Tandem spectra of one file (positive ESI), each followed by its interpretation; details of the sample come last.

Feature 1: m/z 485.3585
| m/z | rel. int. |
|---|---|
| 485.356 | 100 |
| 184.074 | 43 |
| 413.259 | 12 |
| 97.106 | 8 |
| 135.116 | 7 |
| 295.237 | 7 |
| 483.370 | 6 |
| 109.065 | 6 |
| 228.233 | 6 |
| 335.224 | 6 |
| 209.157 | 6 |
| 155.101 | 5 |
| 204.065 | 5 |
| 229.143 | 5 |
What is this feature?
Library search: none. Formula: undetermined. Fragments with one fitting formula: 135.116 C10H15+, 109.065 C7H9O+. Eluted at 7.5 min.

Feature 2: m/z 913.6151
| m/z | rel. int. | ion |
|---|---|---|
| 430.292 | 100 |  |
| 412.282 | 27 |  |
| 448.304 | 27 | C26H42NO5+ |
| 431.296 | 25 |  |
| 414.297 | 23 |  |
| 337.251 | 14 |  |
| 355.261 | 10 |  |
| 432.303 | 9 |  |
| 466.313 | 8 |  |
| 413.286 | 8 |  |
| 449.309 | 6 |  |
| 415.300 | 6 |  |
| 338.256 | 4 |  |
| 339.267 | 3 |  |
What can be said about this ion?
Tentatively CC(CCC(=O)NCC(=O)OC1CCC2(C)C(C1)CC(O)C1C2CC(O)C2(C)C(C(C)CCC(=O)NCC(=O)O)CCC12)C1CCC2C3C(O)CC4CC(O)CCC4(C)C3CC(O)C12C (C52H84N2O11, [M+H]+). (p = 0.51). Eluted at 4.7 min.
Ranked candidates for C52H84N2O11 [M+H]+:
  CC(CCC(=O)NCC(=O)OC1CCC2(C)C(C1)CC(O)C1C2CC(O)C2(C)C(C(C)CCC(=O)NCC(=O)O)CCC12)C1CCC2C3C(O)CC4CC(O)CCC4(C)C3CC(O)C12C (0.51)
  other (0.49)

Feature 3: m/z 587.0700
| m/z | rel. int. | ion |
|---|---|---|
| 331.080 | 100 |  |
| 332.082 | 20 |  |
| 411.036 | 19 |  |
| 412.032 | 7 |  |
| 184.074 | 5 |  |
| 330.997 | 5 | C8H11O12S+ |
| 104.106 | 4 |  |
| 301.114 | 4 |  |
| 332.038 | 4 |  |
| 333.090 | 4 |  |
| 129.105 | 3 |  |
| 333.051 | 3 |  |
| 315.042 | 3 |  |
| 558.003 | 3 |  |
Best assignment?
Ion C23H23O16S+, likely [M+H]+ of C23H22O16S; structure open. Class: Flavonoids. (p = 0.80). Eluted at 3.4 min.

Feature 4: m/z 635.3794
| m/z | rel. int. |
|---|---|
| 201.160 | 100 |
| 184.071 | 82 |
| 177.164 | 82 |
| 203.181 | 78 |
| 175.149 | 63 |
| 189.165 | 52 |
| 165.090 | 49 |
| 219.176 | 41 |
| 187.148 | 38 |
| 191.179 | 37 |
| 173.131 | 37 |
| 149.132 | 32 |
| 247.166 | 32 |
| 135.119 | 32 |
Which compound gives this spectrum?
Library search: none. Formula: undetermined. Eluted at 5.7 min.

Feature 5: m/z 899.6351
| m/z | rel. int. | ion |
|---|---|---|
| 414.298 | 100 |  |
| 430.293 | 73 |  |
| 448.303 | 34 |  |
| 432.307 | 32 |  |
| 415.302 | 31 |  |
| 431.297 | 30 |  |
| 355.261 | 19 |  |
| 449.307 | 14 |  |
| 339.266 | 13 |  |
| 337.250 | 13 |  |
| 412.282 | 10 |  |
| 433.311 | 9 |  |
| 356.264 | 7 |  |
| 450.315 | 6 | C33H40N+ |
Annotation?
Composition C52H87N2O10+; not identified further. This scan alone may not settle the call. (p = 0.98). Eluted at 4.7 min.
Ranked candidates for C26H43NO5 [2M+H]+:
  glycodeoxycholic acid, CC(CCC(=O)NCC(=O)O)C1CCC2C3CCC4CC(O)CCC4(C)C3CC(O)C12C (0.18)
  Glycoursodeoxycholic acid, CC(CCC(=O)NCC(=O)O)C1CCC2C3C(O)CC4CC(O)CCC4(C)C3CCC12C (0.06)
  CC(CCC(=O)NCOC=O)C1CCC2C3C(O)CC4CC(O)CCC4(C)C3CCC12C (0.03)
  CC(CCC(=O)NCOC=O)C1CCC2C3CCC4CC(O)CCC4(C)C3CC(O)C12C (0.03)
  other (0.70)

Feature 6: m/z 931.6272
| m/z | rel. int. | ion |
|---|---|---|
| 430.296 | 100 | C26H40NO4+ |
| 464.282 | 66 |  |
| 412.283 | 49 | C26H38NO3+ |
| 337.246 | 26 |  |
| 431.298 | 26 |  |
| 413.284 | 21 |  |
| 448.303 | 14 |  |
| 465.293 | 13 |  |
| 400.285 | 10 | C25H38NO3+ |
| 429.292 | 10 | C29H37N2O+ |
| 159.114 | 9 |  |
| 355.265 | 9 | C24H35O2+ |
| 428.274 | 8 |  |
| 430.222 | 8 | C24H32NO6+ |
What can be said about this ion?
Best ion formula, uncertain: C52H87N2O12+. This scan alone may not settle the call. (p = 0.88). Eluted at 4.2 min.
Ranked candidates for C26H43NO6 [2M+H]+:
  glycocholic acid, CC(CCC(=O)NCC(=O)O)C1CCC2C3C(O)CC4CC(O)CCC4(C)C3CC(O)C12C (0.30)
  glycohyocholic acid, CC(CCC(=O)NCC(=O)O)C1CCC2C3C(O)C(O)C4CC(O)CCC4(C)C3CCC12C (0.03)
  other (0.67)

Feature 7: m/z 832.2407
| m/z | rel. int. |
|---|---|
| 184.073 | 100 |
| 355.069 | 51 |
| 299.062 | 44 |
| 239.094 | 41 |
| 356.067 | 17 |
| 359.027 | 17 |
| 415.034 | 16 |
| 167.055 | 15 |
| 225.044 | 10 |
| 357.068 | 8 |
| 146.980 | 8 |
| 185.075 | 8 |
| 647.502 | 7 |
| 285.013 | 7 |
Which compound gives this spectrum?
Likely siloxane background ion. (p = 0.95). Eluted at 8.8 min.

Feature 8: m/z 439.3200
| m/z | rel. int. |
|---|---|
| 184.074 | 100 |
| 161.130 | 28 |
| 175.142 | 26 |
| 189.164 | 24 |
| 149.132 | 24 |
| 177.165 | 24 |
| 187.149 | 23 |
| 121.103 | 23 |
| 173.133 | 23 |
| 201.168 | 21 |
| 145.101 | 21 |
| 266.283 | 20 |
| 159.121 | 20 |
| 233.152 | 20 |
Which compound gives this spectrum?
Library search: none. Formula: undetermined. Fragments with one fitting formula: 173.133 C13H17+, 149.132 C11H17+, 145.101 C11H13+. Eluted at 6.1 min.

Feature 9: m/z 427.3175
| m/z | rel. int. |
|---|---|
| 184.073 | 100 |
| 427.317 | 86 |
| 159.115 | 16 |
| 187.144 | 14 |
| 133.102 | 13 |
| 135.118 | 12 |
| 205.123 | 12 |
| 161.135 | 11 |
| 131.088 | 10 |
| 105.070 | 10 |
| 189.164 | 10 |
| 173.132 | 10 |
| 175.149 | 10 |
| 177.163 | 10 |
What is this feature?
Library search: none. Formula: undetermined. Fragments with one fitting formula: 133.102 C10H13+, 105.070 C8H9+. Eluted at 6.6 min.

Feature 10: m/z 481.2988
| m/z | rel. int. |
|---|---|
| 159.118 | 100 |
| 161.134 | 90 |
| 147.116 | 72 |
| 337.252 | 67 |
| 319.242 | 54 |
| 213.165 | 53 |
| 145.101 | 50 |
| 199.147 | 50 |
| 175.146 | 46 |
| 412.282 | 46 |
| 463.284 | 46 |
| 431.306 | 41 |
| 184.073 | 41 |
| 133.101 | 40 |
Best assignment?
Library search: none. Formula: undetermined. Fragments with one fitting formula: 159.118 C12H15+, 145.101 C11H13+, 133.101 C10H13+. Eluted at 5.2 min.

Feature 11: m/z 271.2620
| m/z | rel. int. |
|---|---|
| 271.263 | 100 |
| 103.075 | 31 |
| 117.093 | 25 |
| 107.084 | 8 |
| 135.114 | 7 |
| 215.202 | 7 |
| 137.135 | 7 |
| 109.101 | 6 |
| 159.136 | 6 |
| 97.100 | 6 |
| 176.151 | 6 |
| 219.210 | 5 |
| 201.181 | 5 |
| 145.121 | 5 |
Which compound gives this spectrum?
[M+H]+ of C17H34O2; probably Methyl hexadecanoate, CCCCCCCCCCCCCCCC(=O)OC or a near isomer. Eluted at 8.3 min.

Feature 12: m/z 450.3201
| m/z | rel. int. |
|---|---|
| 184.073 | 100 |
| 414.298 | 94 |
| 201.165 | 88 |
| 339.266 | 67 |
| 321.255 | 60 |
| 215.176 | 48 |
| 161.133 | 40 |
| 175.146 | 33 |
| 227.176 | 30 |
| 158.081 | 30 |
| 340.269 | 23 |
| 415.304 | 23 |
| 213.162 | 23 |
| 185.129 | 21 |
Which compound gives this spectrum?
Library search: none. Formula: undetermined. Losses from the precursor: 2 H2O to 414.298. Fragments with one fitting formula: 161.133 C12H17+. Eluted at 6.2 min.

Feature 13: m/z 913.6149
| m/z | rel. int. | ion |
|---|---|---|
| 430.293 | 100 | C26H40NO4+ |
| 412.283 | 66 | C26H38NO3+ |
| 431.297 | 29 |  |
| 448.303 | 24 |  |
| 337.250 | 21 |  |
| 413.286 | 19 |  |
| 466.314 | 9 | C26H44NO6+ |
| 355.262 | 9 |  |
| 446.287 | 9 |  |
| 449.308 | 6 |  |
| 319.240 | 6 |  |
| 338.254 | 5 |  |
| 464.296 | 4 | C33H38NO+ |
| 432.301 | 4 |  |
What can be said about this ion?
Tentatively CC(CCC(=O)NCC(=O)OC1CCC2(C)C(C1)CC(O)C1C2CC(O)C2(C)C(C(C)CCC(=O)NCC(=O)O)CCC12)C1CCC2C3C(O)CC4CC(O)CCC4(C)C3CC(O)C12C (C52H84N2O11, [M+H]+). (p = 0.52). Eluted at 4.5 min.
Ranked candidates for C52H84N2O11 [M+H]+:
  CC(CCC(=O)NCC(=O)OC1CCC2(C)C(C1)CC(O)C1C2CC(O)C2(C)C(C(C)CCC(=O)NCC(=O)O)CCC12)C1CCC2C3C(O)CC4CC(O)CCC4(C)C3CC(O)C12C (0.52)
  other (0.48)

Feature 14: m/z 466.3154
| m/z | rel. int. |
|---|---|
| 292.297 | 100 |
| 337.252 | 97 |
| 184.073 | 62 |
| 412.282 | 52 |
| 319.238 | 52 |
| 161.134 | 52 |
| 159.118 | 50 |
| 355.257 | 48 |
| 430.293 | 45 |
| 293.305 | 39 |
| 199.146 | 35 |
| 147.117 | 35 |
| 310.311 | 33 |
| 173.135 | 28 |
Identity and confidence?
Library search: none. Formula: undetermined. Losses from the precursor: 2 H2O to 430.293. Fragments with one fitting formula: 159.118 C12H15+, 147.117 C11H15+. Eluted at 6.2 min.

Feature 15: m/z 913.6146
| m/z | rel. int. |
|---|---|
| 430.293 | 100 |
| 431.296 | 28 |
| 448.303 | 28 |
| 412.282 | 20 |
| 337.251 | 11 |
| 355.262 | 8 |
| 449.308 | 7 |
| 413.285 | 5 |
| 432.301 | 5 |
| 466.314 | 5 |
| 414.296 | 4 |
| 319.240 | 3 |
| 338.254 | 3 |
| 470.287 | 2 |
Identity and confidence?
Tentatively CC(CCC(=O)NCC(=O)OC1CCC2(C)C(C1)CC(O)C1C2CC(O)C2(C)C(C(C)CCC(=O)NCC(=O)O)CCC12)C1CCC2C3C(O)CC4CC(O)CCC4(C)C3CC(O)C12C (C52H84N2O11, [M+H]+). (p = 0.51). Eluted at 4.7 min.
Ranked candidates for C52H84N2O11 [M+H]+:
  CC(CCC(=O)NCC(=O)OC1CCC2(C)C(C1)CC(O)C1C2CC(O)C2(C)C(C(C)CCC(=O)NCC(=O)O)CCC12)C1CCC2C3C(O)CC4CC(O)CCC4(C)C3CC(O)C12C (0.51)
  other (0.49)

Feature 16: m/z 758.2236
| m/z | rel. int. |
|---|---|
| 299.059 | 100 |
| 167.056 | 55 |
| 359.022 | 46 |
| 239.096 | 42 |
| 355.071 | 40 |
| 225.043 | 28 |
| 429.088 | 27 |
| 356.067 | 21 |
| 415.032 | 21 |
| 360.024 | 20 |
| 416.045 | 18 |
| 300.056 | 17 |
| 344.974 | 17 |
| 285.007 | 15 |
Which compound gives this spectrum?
Likely siloxane background ion. (p = 0.95). Eluted at 2.8 min.

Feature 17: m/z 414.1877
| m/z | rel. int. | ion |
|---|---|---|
| 184.072 | 100 | C9H12O4+• |
| 104.107 | 33 | C5H14NO+ |
| 231.123 | 16 | C11H19O5+ |
| 236.039 | 9 |  |
| 111.081 | 8 | C7H11O+ |
| 185.069 | 8 |  |
| 169.118 | 8 |  |
| 158.083 | 8 |  |
| 258.121 | 8 |  |
| 327.058 | 8 |  |
| 124.993 | 7 |  |
| 223.187 | 7 |  |
| 217.080 | 6 |  |
| 220.120 | 6 | C9H18NO5+ |
Which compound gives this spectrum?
Tentatively the lipid LPC 8:1;O2 (C16H32NO9P, [M+H]+). (p = 0.73). Eluted at 2.5 min.

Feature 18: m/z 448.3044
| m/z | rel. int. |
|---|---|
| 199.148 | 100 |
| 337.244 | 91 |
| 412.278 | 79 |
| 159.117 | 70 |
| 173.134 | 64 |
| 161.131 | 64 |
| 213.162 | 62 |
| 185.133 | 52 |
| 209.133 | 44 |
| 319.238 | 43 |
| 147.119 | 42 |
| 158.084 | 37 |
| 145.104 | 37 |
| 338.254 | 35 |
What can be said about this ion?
Composition C26H42NO5+; not identified further. This scan alone may not settle the call. Eluted at 3.8 min.

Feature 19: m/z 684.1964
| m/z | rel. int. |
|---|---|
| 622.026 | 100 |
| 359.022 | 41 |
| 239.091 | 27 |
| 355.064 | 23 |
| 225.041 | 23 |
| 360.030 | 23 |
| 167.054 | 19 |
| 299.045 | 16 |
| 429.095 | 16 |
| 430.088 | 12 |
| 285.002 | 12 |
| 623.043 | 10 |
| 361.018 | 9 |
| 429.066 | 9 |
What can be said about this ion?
Likely siloxane background ion. This scan alone may not settle the call. (p = 0.87). Eluted at 1.3 min.

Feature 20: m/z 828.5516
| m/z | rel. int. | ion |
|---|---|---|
| 184.073 | 100 |  |
| 645.484 | 36 |  |
| 146.982 | 31 | C2H5NaO4P+ |
| 828.551 | 16 | precursor |
| 646.488 | 16 |  |
| 769.486 | 16 |  |
| 770.470 | 8 | C42H70NNaO8P+ (C4H10 lost) |
| 623.499 | 7 |  |
| 185.076 | 7 |  |
| 624.509 | 6 |  |
| 769.416 | 6 |  |
| 647.496 | 4 |  |
| 389.262 | 3 |  |
| 501.358 | 3 |  |
Identity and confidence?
Best ion formula, uncertain: C46H80NNaO8P+. Class: Glycerophospholipids. (p = 0.89). Eluted at 7.4 min.

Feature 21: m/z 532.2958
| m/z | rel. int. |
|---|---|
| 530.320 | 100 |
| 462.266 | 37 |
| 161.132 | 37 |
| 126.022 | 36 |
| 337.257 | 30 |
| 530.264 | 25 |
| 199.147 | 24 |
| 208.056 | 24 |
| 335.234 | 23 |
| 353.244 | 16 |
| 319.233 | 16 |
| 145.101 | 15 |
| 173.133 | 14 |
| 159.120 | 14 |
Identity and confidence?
Best ion formula, uncertain: C26H46NO8S+. This scan alone may not settle the call. Eluted at 3.8 min.

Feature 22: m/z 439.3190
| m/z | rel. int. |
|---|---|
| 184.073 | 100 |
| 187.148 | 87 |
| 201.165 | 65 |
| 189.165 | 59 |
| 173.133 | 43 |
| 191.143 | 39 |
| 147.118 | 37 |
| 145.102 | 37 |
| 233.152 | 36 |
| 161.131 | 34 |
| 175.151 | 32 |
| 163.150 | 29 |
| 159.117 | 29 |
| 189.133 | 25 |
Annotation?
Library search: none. Formula: undetermined. Fragments with one fitting formula: 173.133 C13H17+, 159.117 C12H15+, 147.118 C11H15+, 145.102 C11H13+. Eluted at 6.2 min.

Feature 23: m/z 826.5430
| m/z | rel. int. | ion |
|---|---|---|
| 184.072 | 100 | C5H15NO4P+ |
| 643.469 | 24 |  |
| 146.981 | 20 |  |
| 767.456 | 12 |  |
| 645.496 | 10 |  |
| 644.477 | 9 |  |
| 769.483 | 8 | C45H70O8P+ (C3H7N lost) |
| 826.533 | 7 | precursor |
| 185.078 | 6 |  |
| 768.470 | 5 |  |
| 621.488 | 5 |  |
| 771.495 | 4 | C45H72O8P+ (C3H5N lost) |
| 647.495 | 4 |  |
| 646.496 | 4 |  |
What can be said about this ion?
Best ion formula, uncertain: C48H77NO8P+. This scan alone may not settle the call. (p = 0.53). Eluted at 8.6 min.

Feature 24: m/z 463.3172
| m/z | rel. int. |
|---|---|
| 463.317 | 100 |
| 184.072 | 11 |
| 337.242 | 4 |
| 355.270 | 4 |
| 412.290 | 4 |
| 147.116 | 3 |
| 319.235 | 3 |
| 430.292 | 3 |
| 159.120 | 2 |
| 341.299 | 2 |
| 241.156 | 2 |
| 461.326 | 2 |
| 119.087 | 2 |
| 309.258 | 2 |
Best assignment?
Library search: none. Formula: undetermined. Fragments with one fitting formula: 119.087 C9H11+. Eluted at 7.4 min.

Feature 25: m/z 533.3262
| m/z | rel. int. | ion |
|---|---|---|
| 126.022 | 100 | C2H8NO3S+ |
| 480.277 | 74 | C26H42NO5S+ (2 H2O + NH3 lost) |
| 355.261 | 69 |  |
| 462.266 | 65 | C26H40NO4S+ (H9NO3 lost) |
| 337.253 | 63 |  |
| 518.224 | 40 |  |
| 319.244 | 31 |  |
| 159.118 | 26 |  |
| 481.266 | 24 |  |
| 208.065 | 22 | C7H14NO4S+ |
| 161.134 | 20 |  |
| 463.271 | 18 |  |
| 356.266 | 16 |  |
| 213.163 | 16 | C16H21+ |
Annotation?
[M+NH4]+ of C26H45NO7S; probably taurohyocholic acid, CC(CCC(=O)NCCS(=O)(=O)O)C1CCC2C3C(O)C(O)C4CC(O)CCC4(C)C3CCC12C or a near isomer. Class: Steroids and steroid derivatives. (p = 0.77). Eluted at 4.0 min.
Ranked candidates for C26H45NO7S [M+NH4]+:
  taurohyocholic acid, CC(CCC(=O)NCCS(=O)(=O)O)C1CCC2C3C(O)C(O)C4CC(O)CCC4(C)C3CCC12C (0.18)
  CC(CCC(=O)NCCS(=O)(=O)O)C1CCC2C3(O)CCC4CC(O)CCC4(C)C3CC(O)C12C (0.06)
  other (0.76)

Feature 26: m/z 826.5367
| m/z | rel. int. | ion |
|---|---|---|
| 184.073 | 100 | C5H15NO4P+ |
| 643.469 | 61 |  |
| 146.982 | 47 |  |
| 767.462 | 32 | C45H68O8P+ (C3H9N lost) |
| 644.471 | 30 |  |
| 826.536 | 25 | precursor |
| 641.512 | 18 |  |
| 768.464 | 16 |  |
| 621.492 | 14 |  |
| 645.484 | 13 |  |
| 765.503 | 11 |  |
| 647.502 | 11 |  |
| 769.486 | 9 | C45H70O8P+ (C3H7N lost) |
| 824.574 | 8 |  |
Annotation?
Tentatively the lipid PC 40:9;O (C48H78NO9P, [M+H-H2O]+). This scan alone may not settle the call. (p = 0.69). Eluted at 8.7 min.

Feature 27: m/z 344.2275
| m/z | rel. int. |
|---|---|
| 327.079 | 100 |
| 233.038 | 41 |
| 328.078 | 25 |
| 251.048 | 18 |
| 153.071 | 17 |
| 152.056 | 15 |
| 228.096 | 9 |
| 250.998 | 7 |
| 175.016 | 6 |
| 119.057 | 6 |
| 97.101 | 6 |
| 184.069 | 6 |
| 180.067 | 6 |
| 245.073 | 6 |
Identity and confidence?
Best ion formula, uncertain: C14H34NO8+. This scan alone may not settle the call. Much of the strong signal is not assigned to this ion. Eluted at 2.6 min.

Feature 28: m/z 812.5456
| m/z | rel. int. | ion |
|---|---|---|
| 184.073 | 100 |  |
| 629.473 | 15 |  |
| 146.982 | 12 | C2H5NaO4P+ |
| 753.473 | 10 | C39H71NaO10P+ (C3H9N lost) |
| 185.078 | 10 |  |
| 812.544 | 5 | precursor |
| 630.483 | 5 |  |
| 627.529 | 4 |  |
| 186.080 | 3 |  |
| 754.471 | 3 |  |
| 810.579 | 3 |  |
| 631.486 | 3 |  |
| 627.468 | 3 |  |
| 755.477 | 3 |  |
Best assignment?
Best ion formula, uncertain: C42H80NNaO10P+. Class: Glycerophospholipids. (p = 0.62). Eluted at 7.7 min.

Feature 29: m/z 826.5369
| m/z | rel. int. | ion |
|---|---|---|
| 184.072 | 100 | C5H15NO4P+ |
| 643.468 | 57 |  |
| 146.982 | 44 |  |
| 644.473 | 25 |  |
| 826.534 | 25 | precursor |
| 767.461 | 23 | C45H68O8P+ (C3H9N lost) |
| 645.489 | 15 |  |
| 641.509 | 13 |  |
| 768.465 | 11 |  |
| 647.500 | 11 |  |
| 769.485 | 8 | C45H70O8P+ (C3H7N lost) |
| 621.485 | 8 |  |
| 771.489 | 7 |  |
| 639.499 | 6 |  |
What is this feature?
Best ion formula, uncertain: C48H77NO8P+. This scan alone may not settle the call. (p = 0.74). Eluted at 8.6 min.

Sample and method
Source given for the study: animalia
Instrument: maXis
Preparation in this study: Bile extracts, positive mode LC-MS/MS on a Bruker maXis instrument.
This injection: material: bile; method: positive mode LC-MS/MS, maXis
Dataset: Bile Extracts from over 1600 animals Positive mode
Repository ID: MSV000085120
